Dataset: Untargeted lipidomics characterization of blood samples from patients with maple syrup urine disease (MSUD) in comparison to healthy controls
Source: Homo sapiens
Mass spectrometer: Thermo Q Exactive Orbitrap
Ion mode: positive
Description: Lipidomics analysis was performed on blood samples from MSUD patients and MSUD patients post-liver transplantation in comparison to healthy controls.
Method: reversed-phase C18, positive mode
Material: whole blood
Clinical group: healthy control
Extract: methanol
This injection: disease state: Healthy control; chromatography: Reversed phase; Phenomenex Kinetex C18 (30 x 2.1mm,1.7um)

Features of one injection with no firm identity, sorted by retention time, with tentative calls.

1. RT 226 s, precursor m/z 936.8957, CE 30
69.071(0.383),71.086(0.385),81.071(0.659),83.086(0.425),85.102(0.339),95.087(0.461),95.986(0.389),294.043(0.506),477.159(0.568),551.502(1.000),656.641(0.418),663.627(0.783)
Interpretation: Tentative composition C59H118NO6+.

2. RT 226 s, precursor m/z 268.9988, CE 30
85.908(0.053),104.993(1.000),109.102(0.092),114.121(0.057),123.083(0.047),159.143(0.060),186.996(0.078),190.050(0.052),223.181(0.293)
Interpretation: Probably not a sample metabolite as such: salt cluster ion, C6H9O6Na4+. The spectrum may be mixed.

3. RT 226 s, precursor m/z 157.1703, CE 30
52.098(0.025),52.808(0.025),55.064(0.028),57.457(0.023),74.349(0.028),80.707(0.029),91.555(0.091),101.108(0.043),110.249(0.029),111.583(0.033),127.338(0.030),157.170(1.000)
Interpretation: Tentative composition C9H21N2+. A better scan would help confirm this.

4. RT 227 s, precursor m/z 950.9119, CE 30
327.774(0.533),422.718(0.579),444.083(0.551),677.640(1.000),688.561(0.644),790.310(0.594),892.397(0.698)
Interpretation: Tentative composition C60H120NO6+. Much of the strong signal is not assigned to this ion.

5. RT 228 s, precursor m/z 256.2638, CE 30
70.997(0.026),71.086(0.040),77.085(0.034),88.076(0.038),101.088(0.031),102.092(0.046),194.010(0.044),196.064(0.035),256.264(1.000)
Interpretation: Ion formula C16H34NO+; adduct and structure open. Possibly formed in the source.

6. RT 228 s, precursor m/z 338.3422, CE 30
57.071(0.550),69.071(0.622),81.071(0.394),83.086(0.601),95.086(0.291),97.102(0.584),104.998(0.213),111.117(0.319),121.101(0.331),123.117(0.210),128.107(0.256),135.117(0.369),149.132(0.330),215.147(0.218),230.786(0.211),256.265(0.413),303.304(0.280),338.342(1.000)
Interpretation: Tentatively the lipid FA 22:1 amide (C22H43NO, [M+H]+).
Peak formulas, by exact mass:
- 338.342 precursor
- 256.265 C16H34NO+
- 149.132 C11H17+
- 135.117 C10H15+
- 128.107 C7H14NO+
- 123.117 C9H15+
- 121.101 C9H13+
- 111.117 C8H15+
- 97.102 C7H13+
- 95.086 C7H11+
- 83.086 C6H11+
- 81.071 C6H9+
- 69.071 C5H9+
- 57.071 C4H9+

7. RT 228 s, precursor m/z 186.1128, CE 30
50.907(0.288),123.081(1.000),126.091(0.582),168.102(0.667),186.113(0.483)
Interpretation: Tentative composition C9H16NO3+.
Ranked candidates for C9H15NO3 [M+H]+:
- 3-(2-oxoazepan-1-yl)propanoic acid, O=C(O)CCN1CCCCCC1=O, p=0.08
- methyl 3-hydroxy-1-azabicyclo[2.2.2]octane-3-carboxylate, COC(=O)C1(O)CN2CCC1CC2, p=0.06
- 2-acetyl-5-ethyl-2,5-dimethyl-1,3-oxazolidin-4-one, CCC1(C)OC(C)(C(C)=O)NC1=O, p=0.03
- not listed, p=0.83
Peak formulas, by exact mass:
- 186.113 precursor
- 168.102 C9H14NO2+
- 126.091 C7H12NO+
- 123.081 C8H11O+

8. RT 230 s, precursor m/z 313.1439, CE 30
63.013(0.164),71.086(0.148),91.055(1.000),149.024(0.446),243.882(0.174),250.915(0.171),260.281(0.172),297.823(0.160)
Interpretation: Tentatively Benzyl butyl phthalate, CCCCOC(=O)c1ccccc1C(=O)OCc1ccccc1 or a related isomer (C19H20O4, [M+H]+).
Ranked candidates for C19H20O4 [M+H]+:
- Benzyl butyl phthalate, CCCCOC(=O)c1ccccc1C(=O)OCc1ccccc1, p=0.64
- not listed, p=0.36
Peak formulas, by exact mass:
- 149.024 C8H5O3+
- 91.055 C7H7+
- 71.086 C5H11+
